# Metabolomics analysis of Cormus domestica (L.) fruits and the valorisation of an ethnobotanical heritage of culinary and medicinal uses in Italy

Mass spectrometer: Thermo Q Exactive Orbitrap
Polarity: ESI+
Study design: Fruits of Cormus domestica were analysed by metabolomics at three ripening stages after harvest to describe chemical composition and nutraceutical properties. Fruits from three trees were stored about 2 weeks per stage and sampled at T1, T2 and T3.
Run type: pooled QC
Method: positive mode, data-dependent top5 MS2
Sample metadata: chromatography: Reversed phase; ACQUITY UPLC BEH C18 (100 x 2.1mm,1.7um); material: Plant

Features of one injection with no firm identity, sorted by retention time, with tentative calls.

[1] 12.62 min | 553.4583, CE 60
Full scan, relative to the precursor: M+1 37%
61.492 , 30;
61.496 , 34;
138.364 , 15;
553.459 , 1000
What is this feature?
Composition C35H62NaO3+; not identified further. Another ion of the same compound would help confirm this.

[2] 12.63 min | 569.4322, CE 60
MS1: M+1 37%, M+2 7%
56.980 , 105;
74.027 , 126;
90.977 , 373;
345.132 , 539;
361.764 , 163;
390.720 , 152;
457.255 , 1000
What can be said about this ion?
Composition C35H62KO3+; not identified further. Another ion of the same compound would help confirm this. Some main peaks are unassigned, so the spectrum may be mixed.

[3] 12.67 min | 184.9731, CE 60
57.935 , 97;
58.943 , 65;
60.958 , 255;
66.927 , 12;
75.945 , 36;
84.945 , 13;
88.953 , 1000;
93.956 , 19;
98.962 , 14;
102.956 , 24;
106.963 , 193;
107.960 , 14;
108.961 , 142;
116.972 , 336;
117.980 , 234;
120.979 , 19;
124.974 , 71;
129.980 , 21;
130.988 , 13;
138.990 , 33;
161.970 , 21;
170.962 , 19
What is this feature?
Likely inorganic or metal-containing ion. The spectrum may be mixed.
